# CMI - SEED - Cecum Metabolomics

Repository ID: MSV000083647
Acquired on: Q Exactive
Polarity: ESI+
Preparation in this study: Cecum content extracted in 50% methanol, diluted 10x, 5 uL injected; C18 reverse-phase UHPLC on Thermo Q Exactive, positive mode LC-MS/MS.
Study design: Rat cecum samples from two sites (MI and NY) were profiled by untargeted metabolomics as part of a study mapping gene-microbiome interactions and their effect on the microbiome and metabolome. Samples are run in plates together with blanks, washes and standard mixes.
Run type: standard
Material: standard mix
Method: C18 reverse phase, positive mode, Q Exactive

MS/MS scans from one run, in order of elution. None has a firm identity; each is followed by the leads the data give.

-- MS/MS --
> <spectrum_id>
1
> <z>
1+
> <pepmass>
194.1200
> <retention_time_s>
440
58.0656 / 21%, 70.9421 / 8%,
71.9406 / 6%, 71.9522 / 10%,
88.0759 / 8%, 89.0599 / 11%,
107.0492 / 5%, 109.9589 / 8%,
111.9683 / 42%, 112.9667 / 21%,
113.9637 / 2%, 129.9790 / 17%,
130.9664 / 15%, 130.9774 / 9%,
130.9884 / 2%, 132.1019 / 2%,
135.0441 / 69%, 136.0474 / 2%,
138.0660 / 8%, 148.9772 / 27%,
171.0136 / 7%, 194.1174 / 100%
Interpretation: Ion C11H16NO2+, likely [M+H]+ of C11H15NO2; structure open.

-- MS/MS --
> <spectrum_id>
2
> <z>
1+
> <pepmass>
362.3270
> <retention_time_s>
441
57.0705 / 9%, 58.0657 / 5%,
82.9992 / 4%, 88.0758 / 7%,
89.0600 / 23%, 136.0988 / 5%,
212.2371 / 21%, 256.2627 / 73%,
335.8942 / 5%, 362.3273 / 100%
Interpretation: Ion C20H44NO4+, likely [M+H]+ of C20H43NO4; structure open. Confidence 0.78.
Peaks: 362.3273 = precursor; 256.2627 = C16H34NO+; 212.2371 = C14H30N+; 88.0758 = C4H10NO+; 58.0657 = C3H8N+; 57.0705 = C4H9+

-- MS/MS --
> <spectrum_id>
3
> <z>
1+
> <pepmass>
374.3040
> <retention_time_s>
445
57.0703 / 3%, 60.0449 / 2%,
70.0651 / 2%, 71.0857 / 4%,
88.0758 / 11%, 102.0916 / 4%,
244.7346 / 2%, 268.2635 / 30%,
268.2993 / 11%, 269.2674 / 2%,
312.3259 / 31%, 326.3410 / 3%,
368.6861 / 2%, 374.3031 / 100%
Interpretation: Tentative composition C22H41NNaO2+. Another ion of the same compound would help confirm this. Confidence 0.75.
Peaks: 374.3031 = precursor; 268.2993 = C18H38N+; 268.2635 = C17H34NO+; 102.0916 = C5H12NO+; 88.0758 = C4H10NO+; 71.0857 = C5H11+; 70.0651 = C4H8N+; 60.0449 = C2H6NO+; 57.0703 = C4H9+

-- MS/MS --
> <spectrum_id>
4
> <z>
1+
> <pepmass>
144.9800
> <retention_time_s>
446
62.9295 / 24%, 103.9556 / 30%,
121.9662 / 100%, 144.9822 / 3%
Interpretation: Reads as inorganic or metal-containing ion. This scan alone may not settle the call. Confidence 0.78.

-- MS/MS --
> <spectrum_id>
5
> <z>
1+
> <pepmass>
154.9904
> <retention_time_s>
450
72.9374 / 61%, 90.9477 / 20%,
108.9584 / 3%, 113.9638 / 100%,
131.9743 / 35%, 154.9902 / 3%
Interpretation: Reads as inorganic or metal-containing ion. Confidence 0.80.

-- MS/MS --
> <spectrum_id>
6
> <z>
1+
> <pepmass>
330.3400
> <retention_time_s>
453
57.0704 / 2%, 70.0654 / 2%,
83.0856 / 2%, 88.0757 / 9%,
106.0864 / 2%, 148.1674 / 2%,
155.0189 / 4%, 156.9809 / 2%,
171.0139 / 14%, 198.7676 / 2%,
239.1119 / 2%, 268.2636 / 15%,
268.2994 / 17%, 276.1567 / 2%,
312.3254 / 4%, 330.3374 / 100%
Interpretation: Fragments with one fitting formula: 106.0864 C4H12NO2+, 88.0757 C4H10NO+, 83.0856 C6H11+, 70.0654 C4H8N+, 57.0704 C4H9+. No formula scored well. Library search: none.

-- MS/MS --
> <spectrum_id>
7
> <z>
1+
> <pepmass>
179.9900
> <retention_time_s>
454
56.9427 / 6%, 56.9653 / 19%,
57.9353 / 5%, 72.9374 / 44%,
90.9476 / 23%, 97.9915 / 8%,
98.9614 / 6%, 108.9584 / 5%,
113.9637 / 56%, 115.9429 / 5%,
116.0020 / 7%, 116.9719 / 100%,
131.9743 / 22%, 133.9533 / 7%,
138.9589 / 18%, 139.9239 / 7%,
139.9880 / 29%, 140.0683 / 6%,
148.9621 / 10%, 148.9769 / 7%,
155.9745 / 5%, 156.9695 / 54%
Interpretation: Reads as inorganic or metal-containing ion. Confidence 0.80.

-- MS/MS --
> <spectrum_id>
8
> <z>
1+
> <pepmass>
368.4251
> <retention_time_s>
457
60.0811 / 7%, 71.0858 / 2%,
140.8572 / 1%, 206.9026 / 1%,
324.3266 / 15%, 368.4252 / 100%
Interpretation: Tentative composition C25H54N+.

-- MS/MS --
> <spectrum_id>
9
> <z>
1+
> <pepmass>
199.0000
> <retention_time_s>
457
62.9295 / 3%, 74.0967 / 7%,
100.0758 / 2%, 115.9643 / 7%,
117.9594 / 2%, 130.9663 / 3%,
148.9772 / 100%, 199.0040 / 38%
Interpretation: Reads as inorganic or metal-containing ion. Confidence 0.80.

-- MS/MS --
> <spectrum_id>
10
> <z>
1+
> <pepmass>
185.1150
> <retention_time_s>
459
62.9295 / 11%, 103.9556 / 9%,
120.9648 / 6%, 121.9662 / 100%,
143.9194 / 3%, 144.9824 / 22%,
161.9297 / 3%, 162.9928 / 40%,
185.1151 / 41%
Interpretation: Reads as inorganic or metal-containing ion. Confidence 0.80.

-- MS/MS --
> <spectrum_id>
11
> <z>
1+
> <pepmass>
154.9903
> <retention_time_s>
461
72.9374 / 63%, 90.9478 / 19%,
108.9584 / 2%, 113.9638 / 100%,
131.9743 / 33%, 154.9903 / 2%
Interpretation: Reads as inorganic or metal-containing ion. Confidence 0.80.

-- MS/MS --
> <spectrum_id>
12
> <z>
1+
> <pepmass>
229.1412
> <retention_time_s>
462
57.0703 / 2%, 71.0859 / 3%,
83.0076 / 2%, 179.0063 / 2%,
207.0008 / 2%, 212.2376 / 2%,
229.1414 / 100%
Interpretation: Tentatively Triethylene glycol monobutyl ether, CCCCOCCOCCOCCO (C10H22O4, [M+Na]+).

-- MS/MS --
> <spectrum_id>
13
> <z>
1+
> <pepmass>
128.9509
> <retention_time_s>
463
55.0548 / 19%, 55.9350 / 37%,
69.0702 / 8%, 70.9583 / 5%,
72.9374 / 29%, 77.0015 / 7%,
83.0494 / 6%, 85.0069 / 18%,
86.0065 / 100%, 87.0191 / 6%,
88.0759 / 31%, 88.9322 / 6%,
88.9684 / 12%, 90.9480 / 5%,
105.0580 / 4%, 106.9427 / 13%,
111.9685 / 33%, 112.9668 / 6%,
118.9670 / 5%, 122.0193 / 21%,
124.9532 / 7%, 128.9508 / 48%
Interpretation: Probably not a sample metabolite as such: iron adduct ion, FeC2H3NO2+. This scan alone may not settle the call. Confidence 0.95.

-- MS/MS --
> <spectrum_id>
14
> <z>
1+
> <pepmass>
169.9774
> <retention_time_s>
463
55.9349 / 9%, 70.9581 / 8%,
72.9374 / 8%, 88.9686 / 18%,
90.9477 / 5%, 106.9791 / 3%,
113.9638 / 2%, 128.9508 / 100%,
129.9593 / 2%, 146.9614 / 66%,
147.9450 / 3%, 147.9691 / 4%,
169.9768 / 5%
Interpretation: Reads as inorganic or metal-containing ion. Confidence 0.80.

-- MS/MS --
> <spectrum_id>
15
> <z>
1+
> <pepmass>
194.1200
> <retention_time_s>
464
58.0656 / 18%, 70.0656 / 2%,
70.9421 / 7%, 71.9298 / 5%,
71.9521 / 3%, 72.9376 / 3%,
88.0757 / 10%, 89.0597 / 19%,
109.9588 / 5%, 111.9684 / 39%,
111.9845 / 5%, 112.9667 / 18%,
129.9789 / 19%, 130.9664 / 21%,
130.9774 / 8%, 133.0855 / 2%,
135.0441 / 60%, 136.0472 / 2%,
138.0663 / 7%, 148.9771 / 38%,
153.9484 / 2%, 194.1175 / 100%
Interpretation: Ion C11H16NO2+, likely [M+H]+ of C11H15NO2; structure open.
